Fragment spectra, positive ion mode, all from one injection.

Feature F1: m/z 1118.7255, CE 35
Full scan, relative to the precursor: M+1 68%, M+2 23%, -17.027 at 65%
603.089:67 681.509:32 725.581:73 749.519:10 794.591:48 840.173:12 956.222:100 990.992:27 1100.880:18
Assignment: Tentative composition C60H96N9O11+. Another ion of the same compound would help confirm this. Much of the strong signal is not assigned to this ion. Elutes at 2169 s.

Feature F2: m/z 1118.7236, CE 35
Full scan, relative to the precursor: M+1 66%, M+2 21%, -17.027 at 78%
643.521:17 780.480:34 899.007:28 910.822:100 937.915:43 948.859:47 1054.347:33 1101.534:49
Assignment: Tentative composition C60H96N9O11+. Another ion of the same compound would help confirm this. Much of the strong signal is not assigned to this ion. Elutes at 2171 s.

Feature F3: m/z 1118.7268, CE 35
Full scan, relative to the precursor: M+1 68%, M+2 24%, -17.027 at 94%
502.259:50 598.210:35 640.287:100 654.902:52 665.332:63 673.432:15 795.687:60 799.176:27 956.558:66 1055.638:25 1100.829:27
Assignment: Tentative composition C60H96N9O11+. Another ion of the same compound would help confirm this. Confidence 0.78. Elutes at 2173 s.
Peak formulas, by exact mass: 956.558 C55H78N3O11+

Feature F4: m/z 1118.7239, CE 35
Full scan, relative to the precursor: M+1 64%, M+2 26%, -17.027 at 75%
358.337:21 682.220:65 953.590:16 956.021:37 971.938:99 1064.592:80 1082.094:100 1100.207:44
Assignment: Tentative composition C60H96N9O11+. Another ion of the same compound would help confirm this. Much of the strong signal is not assigned to this ion. Elutes at 2175 s.

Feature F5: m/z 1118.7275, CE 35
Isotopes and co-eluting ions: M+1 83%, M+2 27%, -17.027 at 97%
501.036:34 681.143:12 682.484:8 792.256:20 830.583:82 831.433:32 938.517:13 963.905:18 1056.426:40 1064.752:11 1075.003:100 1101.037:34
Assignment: Tentative composition C60H96N9O11+. Another ion of the same compound would help confirm this. Much of the strong signal is not assigned to this ion. Elutes at 2177 s.

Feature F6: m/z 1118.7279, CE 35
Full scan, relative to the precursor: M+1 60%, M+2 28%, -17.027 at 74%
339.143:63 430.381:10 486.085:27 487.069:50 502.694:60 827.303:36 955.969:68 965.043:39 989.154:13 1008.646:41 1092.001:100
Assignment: Tentative composition C60H96N9O11+. Another ion of the same compound would help confirm this. Much of the strong signal is not assigned to this ion. Elutes at 2179 s.

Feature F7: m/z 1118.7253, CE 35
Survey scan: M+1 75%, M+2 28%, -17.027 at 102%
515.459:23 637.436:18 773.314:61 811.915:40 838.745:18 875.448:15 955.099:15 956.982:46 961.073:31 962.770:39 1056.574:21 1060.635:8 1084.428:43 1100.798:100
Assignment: Tentative composition C60H96N9O11+. Another ion of the same compound would help confirm this. Much of the strong signal is not assigned to this ion. Elutes at 2181 s.

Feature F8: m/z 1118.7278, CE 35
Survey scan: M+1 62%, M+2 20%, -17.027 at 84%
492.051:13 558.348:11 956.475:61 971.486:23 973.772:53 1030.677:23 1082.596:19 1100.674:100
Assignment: Tentative composition C60H96N9O11+. Another ion of the same compound would help confirm this. Much of the strong signal is not assigned to this ion. Elutes at 2185 s.

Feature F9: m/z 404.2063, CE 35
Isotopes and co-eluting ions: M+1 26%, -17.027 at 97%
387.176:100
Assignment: Tentative composition C18H26N7O4+. Confidence 0.54. Elutes at 2186 s.
Peak formulas, by exact mass: 387.176 C18H23N6O4+ loss of NH3

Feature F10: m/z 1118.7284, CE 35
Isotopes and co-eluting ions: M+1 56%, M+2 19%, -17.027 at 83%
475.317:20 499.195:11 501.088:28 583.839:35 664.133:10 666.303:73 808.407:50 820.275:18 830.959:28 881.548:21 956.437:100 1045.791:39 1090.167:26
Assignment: Tentative composition C60H96N9O11+. Another ion of the same compound would help confirm this. Much of the strong signal is not assigned to this ion. Elutes at 2187 s.

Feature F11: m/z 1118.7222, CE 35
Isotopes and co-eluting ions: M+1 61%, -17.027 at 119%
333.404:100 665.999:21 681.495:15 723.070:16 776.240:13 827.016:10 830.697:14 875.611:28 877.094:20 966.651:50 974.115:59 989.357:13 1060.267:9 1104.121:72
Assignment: Tentative composition C60H96N9O11+. Another ion of the same compound would help confirm this. Much of the strong signal is not assigned to this ion. Elutes at 2212 s.

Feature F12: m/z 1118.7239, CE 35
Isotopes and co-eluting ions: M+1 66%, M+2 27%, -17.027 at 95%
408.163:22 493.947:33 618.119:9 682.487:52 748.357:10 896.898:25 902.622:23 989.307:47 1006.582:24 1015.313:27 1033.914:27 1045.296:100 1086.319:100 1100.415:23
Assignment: Tentative composition C60H96N9O11+. Another ion of the same compound would help confirm this. Much of the strong signal is not assigned to this ion. Elutes at 2213 s.

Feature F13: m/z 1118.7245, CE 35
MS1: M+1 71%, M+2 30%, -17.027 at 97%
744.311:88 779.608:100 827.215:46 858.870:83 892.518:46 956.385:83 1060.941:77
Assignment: Tentative composition C60H96N9O11+. Another ion of the same compound would help confirm this. Much of the strong signal is not assigned to this ion. Elutes at 2215 s.

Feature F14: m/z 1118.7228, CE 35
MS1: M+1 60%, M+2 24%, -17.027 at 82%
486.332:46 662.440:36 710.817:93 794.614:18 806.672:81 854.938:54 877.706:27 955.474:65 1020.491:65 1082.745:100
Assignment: Tentative composition C60H96N9O11+. Another ion of the same compound would help confirm this. Much of the strong signal is not assigned to this ion. Elutes at 2216 s.

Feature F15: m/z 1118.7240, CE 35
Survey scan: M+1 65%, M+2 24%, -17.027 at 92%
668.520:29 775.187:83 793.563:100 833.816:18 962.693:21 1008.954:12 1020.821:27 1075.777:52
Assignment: Tentative composition C60H96N9O11+. Another ion of the same compound would help confirm this. Much of the strong signal is not assigned to this ion. Elutes at 2218 s.

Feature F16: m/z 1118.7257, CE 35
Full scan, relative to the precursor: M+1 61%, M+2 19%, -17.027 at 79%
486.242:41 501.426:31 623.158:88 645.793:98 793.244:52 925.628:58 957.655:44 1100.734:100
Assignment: Tentative composition C60H96N9O11+. Another ion of the same compound would help confirm this. Confidence 0.74. Elutes at 2220 s.

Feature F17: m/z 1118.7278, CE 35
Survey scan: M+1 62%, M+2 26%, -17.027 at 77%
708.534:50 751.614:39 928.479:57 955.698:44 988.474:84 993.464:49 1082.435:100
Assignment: Tentative composition C60H96N9O11+. Another ion of the same compound would help confirm this. Much of the strong signal is not assigned to this ion. Elutes at 2222 s.

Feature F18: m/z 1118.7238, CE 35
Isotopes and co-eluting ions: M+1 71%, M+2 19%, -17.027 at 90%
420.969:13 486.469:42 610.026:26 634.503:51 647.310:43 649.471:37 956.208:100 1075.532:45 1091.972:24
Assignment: Tentative composition C60H96N9O11+. Another ion of the same compound would help confirm this. Much of the strong signal is not assigned to this ion. Elutes at 2223 s.

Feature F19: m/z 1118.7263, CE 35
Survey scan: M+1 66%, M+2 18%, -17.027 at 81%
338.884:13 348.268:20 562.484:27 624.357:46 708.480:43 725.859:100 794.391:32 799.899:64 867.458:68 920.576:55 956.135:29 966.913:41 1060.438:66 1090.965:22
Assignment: Tentative composition C60H96N9O11+. Another ion of the same compound would help confirm this. Much of the strong signal is not assigned to this ion. Elutes at 2225 s.

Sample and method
Organism listed for the study: Brassica oleracea var. capitata
Mass spectrometer: LTQ-FT (Thermo Fisher Scientific)
Run details: tissue: leaf; organism: Brassica oleracea var. capitata; cultivar: Kanroku
Title: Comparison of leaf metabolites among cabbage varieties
